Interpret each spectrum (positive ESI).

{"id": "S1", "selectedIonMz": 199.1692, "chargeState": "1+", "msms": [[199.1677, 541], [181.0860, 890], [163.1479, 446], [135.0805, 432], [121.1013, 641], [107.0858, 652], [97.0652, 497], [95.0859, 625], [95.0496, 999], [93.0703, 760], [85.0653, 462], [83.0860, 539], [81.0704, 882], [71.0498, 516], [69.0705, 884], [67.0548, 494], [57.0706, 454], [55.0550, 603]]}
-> Neutral losses: 2 H2O to 163.1479. By mass alone: 97.0652 C6H9O+, 95.0859 C7H11+, 85.0653 C5H9O+, 83.0860 C6H11+, 81.0704 C6H9+, 71.0498 C4H7O+, 69.0705 C5H9+, 67.0548 C5H7+, 57.0706 C4H9+, 55.0550 C4H7+. RT = 0.5 min

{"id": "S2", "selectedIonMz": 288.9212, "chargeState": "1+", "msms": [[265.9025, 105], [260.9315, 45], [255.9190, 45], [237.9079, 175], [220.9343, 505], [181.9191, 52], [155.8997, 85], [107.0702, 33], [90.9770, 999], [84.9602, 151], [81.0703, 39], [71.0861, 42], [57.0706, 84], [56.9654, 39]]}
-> Likely inorganic or metal-containing ion. RT = 0.5 min

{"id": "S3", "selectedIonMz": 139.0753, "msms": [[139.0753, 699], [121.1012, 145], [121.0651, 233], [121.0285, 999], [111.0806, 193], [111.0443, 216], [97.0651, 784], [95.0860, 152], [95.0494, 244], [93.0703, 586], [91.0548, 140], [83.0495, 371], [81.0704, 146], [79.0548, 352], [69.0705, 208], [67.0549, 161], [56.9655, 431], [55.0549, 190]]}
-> Composition C8H11O2+; not identified further. RT = 0.6 min.
Fragment ions: m/z 55.0549 C4H7+ (C4H4O2 lost); m/z 67.0549 C5H7+ (C3H4O2 lost); m/z 69.0705 C5H9+ (C3H2O2 lost); m/z 79.0548 C6H7+ (C2H4O2 lost); m/z 81.0704 C6H9+ (C2H2O2 lost); m/z 83.0495 C5H7O+ (C3H4O lost); m/z 91.0548 C7H7+ (CH4O2 lost); m/z 93.0703 C7H9+ (CH2O2 lost); m/z 95.0494 C6H7O+ (C2H4O lost); m/z 95.0860 C7H11+ (CO2 lost); m/z 97.0651 C6H9O+ (C2H2O lost); m/z 111.0443 C6H7O2+ (C2H4 lost); m/z 111.0806 C7H11O+ (CO lost); m/z 121.0651 C8H9O+ (H2O lost); m/z 139.0753 C8H11O2+ (precursor)

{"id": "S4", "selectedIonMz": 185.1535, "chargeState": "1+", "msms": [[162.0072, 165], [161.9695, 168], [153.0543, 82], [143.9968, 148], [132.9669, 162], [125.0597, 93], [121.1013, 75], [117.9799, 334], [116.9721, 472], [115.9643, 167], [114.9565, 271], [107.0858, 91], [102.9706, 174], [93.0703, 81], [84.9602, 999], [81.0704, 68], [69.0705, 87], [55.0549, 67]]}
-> C11H21O2+; most likely C11H20O2 as [M+H]+. No structure assigned. Some main peaks are unassigned, so the spectrum may be mixed. RT = 0.4 min

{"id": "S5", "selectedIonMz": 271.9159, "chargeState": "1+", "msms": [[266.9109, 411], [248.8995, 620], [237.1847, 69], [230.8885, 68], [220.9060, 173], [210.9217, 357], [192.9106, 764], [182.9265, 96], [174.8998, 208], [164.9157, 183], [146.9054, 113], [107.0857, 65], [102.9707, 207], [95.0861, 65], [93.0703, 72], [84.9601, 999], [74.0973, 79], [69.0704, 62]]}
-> Likely inorganic or metal-containing ion. RT = 0.5 min

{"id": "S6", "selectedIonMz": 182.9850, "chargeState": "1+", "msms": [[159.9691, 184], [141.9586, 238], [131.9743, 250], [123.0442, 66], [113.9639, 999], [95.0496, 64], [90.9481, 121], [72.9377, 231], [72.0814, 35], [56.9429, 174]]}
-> Likely inorganic or metal-containing ion. RT = 0.5 min

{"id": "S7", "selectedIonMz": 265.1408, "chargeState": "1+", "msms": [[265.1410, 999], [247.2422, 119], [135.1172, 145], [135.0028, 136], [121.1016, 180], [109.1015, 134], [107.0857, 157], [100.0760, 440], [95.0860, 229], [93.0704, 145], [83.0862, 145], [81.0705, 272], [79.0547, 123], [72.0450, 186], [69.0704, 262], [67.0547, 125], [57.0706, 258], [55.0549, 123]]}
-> By mass alone: 135.1172 C10H15+, 121.1016 C9H13+, 109.1015 C8H13+, 107.0857 C8H11+, 100.0760 C5H10NO+, 95.0860 C7H11+, 93.0704 C7H9+, 83.0862 C6H11+, 81.0705 C6H9+, 79.0547 C6H7+, 72.0450 C3H6NO+, 69.0704 C5H9+, 67.0547 C5H7+, 57.0706 C4H9+, 55.0549 C4H7+. RT = 0.5 min

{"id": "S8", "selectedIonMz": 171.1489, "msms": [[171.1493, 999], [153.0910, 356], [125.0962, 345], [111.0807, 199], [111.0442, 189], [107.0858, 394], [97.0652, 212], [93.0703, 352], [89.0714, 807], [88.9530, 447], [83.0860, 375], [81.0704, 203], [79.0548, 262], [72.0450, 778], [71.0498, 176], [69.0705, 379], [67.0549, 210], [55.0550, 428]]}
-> C9H19N2O+; most likely C9H18N2O as [M+H]+. No structure assigned. RT = 0.6 min.
Fragment ions: m/z 55.0550 C4H7+; m/z 67.0549 C5H7+; m/z 69.0705 C5H9+; m/z 71.0498 C4H7O+; m/z 72.0450 C3H6NO+ (C6H13N lost); m/z 79.0548 C6H7+ (C3H12N2O lost); m/z 81.0704 C6H9+ (C3H10N2O lost); m/z 83.0860 C6H11+ (C3H8N2O lost); m/z 89.0714 C3H9N2O+ (C6H10 lost); m/z 93.0703 C7H9+ (C2H10N2O lost); m/z 97.0652 C6H9O+ (C3H10N2 lost); m/z 107.0858 C8H11+ (CH8N2O lost); m/z 111.0807 C7H11O+ (C2H8N2 lost); m/z 125.0962 C8H13O+ (CH6N2 lost); m/z 171.1493 C9H19N2O+ (precursor)
Ranked candidates for C9H18N2O [M+H]+: 3-Cyclohexyl-1,1-dimethylurea, CN(C)C(=O)NC1CCCCC1: 0.26; something else: 0.74

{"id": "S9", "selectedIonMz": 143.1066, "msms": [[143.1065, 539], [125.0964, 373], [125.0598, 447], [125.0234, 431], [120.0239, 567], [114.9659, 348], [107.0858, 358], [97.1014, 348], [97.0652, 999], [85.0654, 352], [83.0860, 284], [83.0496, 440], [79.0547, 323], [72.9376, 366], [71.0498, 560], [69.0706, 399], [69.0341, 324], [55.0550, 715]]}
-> C8H15O2+; most likely C8H14O2 as [M+H]+. No structure assigned. RT = 0.6 min.
Fragment ions: m/z 55.0550 C4H7+ (C4H8O2 lost); m/z 69.0341 C4H5O+ (C4H10O lost); m/z 69.0706 C5H9+ (C3H6O2 lost); m/z 71.0498 C4H7O+ (C4H8O lost); m/z 79.0547 C6H7+ (C2H8O2 lost); m/z 83.0496 C5H7O+ (C3H8O lost); m/z 83.0860 C6H11+ (C2H4O2 lost); m/z 85.0654 C5H9O+ (C3H6O lost); m/z 97.0652 C6H9O+ (C2H6O lost); m/z 97.1014 C7H13+ (CH2O2 lost); m/z 107.0858 C8H11+ (2 H2O lost); m/z 125.0964 C8H13O+ (H2O lost); m/z 143.1065 C8H15O2+ (precursor)
Ranked candidates for C8H14O2 [M+H]+: CCCC1CCCC(=O)O1: 0.08; gamma-Octanolactone, CCCCC1CCC(=O)O1: 0.04; something else: 0.88

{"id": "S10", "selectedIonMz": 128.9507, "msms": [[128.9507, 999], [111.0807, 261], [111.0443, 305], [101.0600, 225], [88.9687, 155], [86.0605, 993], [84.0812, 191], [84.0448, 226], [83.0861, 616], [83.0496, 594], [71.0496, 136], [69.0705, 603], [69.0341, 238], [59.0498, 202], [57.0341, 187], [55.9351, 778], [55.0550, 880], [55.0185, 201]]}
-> No annotation. RT = 0.4 min

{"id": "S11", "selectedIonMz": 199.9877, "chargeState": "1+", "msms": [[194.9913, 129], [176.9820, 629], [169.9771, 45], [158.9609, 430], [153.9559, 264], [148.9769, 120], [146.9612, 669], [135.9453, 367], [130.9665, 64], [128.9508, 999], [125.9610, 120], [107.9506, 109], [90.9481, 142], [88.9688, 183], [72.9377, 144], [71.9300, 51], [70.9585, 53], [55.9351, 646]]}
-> Likely inorganic or metal-containing ion. RT = 0.7 min

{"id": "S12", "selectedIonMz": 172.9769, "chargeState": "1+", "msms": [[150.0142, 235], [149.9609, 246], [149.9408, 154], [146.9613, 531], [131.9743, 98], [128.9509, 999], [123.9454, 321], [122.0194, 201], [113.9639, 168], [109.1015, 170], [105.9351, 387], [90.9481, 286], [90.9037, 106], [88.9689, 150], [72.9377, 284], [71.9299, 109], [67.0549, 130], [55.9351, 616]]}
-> Likely inorganic or metal-containing ion. RT = 0.4 min

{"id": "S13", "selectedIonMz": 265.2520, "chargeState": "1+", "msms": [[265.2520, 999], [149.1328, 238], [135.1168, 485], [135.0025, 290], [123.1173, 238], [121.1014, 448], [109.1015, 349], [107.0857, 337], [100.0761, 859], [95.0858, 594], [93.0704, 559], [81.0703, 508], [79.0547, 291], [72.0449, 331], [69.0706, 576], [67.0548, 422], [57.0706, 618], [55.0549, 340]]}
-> Composition C18H33O+; not identified further. RT = 0.4 min.
Fragment ions: m/z 55.0549 C4H7+; m/z 57.0706 C4H9+; m/z 67.0548 C5H7+; m/z 69.0706 C5H9+; m/z 79.0547 C6H7+; m/z 81.0703 C6H9+; m/z 93.0704 C7H9+; m/z 95.0858 C7H11+; m/z 107.0857 C8H11+; m/z 109.1015 C8H13+; m/z 121.1014 C9H13+; m/z 123.1173 C9H15+; m/z 135.1168 C10H15+; m/z 149.1328 C11H17+; m/z 265.2520 C18H33O+ (precursor)

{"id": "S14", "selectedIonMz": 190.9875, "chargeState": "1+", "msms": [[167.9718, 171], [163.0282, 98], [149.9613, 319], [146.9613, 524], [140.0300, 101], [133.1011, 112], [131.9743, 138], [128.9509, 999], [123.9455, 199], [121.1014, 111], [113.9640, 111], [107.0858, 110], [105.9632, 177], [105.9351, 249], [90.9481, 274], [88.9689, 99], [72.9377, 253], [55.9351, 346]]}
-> Likely inorganic or metal-containing ion. RT = 0.5 min

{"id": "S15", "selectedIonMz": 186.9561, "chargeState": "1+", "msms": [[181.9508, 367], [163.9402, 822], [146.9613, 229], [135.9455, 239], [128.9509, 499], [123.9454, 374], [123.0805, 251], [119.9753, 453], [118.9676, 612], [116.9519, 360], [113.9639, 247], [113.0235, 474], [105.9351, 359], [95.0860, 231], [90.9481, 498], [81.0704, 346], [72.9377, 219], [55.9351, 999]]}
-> Likely inorganic or metal-containing ion. RT = 0.7 min

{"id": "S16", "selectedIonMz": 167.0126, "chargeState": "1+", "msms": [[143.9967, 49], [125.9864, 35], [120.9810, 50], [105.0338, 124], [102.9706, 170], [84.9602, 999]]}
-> Likely inorganic or metal-containing ion. RT = 0.6 min

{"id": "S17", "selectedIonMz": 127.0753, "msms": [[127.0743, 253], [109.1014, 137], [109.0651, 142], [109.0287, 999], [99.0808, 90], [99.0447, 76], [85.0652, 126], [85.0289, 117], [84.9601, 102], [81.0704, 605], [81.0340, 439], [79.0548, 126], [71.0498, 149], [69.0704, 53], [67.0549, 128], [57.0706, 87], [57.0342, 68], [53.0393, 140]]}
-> Composition C7H11O2+; not identified further. RT = 0.4 min.
Fragment ions: m/z 53.0393 C4H5+ (C3H6O2 lost); m/z 57.0342 C3H5O+ (C4H6O lost); m/z 57.0706 C4H9+ (C3H2O2 lost); m/z 67.0549 C5H7+ (C2H4O2 lost); m/z 69.0704 C5H9+ (C2H2O2 lost); m/z 71.0498 C4H7O+ (C3H4O lost); m/z 79.0548 C6H7+ (CH4O2 lost); m/z 81.0340 C5H5O+ (C2H6O lost); m/z 81.0704 C6H9+ (CH2O2 lost); m/z 85.0289 C4H5O2+ (C3H6 lost); m/z 85.0652 C5H9O+ (C2H2O lost); m/z 99.0447 C5H7O2+ (C2H4 lost); m/z 99.0808 C6H11O+ (CO lost); m/z 109.0651 C7H9O+ (H2O lost); m/z 127.0743 C7H11O2+ (precursor)

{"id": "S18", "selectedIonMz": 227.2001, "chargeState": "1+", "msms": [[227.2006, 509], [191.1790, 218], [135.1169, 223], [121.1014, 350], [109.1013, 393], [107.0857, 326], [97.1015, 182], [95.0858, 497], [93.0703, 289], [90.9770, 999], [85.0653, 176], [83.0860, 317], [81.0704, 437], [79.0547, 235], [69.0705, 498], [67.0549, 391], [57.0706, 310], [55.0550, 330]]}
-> C14H27O2+; most likely C14H26O2 as [M+H]+. No structure assigned. Class: Fatty Acyls. RT = 0.7 min.
Fragment ions: m/z 55.0550 C4H7+; m/z 57.0706 C4H9+; m/z 67.0549 C5H7+; m/z 69.0705 C5H9+; m/z 79.0547 C6H7+; m/z 81.0704 C6H9+; m/z 83.0860 C6H11+; m/z 85.0653 C5H9O+; m/z 93.0703 C7H9+; m/z 95.0858 C7H11+; m/z 97.1015 C7H13+; m/z 107.0857 C8H11+; m/z 109.1013 C8H13+; m/z 121.1014 C9H13+; m/z 227.2006 C14H27O2+ (precursor)

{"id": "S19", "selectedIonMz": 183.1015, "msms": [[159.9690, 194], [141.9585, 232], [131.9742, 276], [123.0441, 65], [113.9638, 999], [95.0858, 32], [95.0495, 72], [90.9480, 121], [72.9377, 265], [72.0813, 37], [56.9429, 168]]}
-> Likely inorganic or metal-containing ion. RT = 0.7 min

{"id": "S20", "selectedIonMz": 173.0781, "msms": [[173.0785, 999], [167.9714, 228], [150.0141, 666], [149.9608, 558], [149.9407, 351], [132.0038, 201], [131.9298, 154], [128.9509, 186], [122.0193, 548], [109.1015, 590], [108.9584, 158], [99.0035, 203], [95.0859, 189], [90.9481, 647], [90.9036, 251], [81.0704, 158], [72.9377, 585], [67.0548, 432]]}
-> Ion formula probably C6H14NaO4+. The call may need more than this one scan. Some main peaks are unassigned, so the spectrum may be mixed. RT = 0.7 min

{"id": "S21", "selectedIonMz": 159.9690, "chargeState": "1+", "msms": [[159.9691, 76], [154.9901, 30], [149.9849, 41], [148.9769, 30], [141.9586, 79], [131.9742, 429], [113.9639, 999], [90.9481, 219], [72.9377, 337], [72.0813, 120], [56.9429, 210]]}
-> Likely inorganic or metal-containing ion. RT = 0.4 min

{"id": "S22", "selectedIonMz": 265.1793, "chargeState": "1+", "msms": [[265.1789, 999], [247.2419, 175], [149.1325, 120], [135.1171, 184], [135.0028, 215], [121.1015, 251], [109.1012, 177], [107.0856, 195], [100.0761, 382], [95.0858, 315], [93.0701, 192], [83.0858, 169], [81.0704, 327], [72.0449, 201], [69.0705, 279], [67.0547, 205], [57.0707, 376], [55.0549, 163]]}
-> By mass alone: 149.1325 C11H17+, 135.1171 C10H15+, 121.1015 C9H13+, 109.1012 C8H13+, 107.0856 C8H11+, 100.0761 C5H10NO+, 95.0858 C7H11+, 93.0701 C7H9+, 83.0858 C6H11+, 81.0704 C6H9+, 72.0449 C3H6NO+, 69.0705 C5H9+, 67.0547 C5H7+, 57.0707 C4H9+, 55.0549 C4H7+. RT = 0.4 min

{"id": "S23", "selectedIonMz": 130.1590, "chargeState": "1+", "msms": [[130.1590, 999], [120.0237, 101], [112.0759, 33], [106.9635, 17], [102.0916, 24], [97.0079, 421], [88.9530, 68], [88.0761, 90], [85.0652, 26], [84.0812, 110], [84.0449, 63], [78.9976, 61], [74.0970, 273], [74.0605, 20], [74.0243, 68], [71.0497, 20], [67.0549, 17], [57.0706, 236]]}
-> Ion formula probably C8H20N+. RT = 0.5 min

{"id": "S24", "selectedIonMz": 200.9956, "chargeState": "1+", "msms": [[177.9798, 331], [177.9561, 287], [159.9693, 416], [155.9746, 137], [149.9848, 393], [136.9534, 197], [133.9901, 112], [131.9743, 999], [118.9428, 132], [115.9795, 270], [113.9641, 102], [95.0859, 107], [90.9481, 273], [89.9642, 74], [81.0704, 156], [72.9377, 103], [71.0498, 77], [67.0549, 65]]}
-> Likely inorganic or metal-containing ion. RT = 0.4 min

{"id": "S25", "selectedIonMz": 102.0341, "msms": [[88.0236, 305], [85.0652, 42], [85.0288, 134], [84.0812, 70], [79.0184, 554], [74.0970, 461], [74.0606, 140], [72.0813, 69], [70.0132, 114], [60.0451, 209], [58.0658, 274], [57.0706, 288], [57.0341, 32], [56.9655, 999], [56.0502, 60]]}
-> Not annotated. RT = 0.4 min

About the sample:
Instrument: Q Exactive Plus
Method: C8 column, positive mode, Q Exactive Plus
Run type: blank
Project: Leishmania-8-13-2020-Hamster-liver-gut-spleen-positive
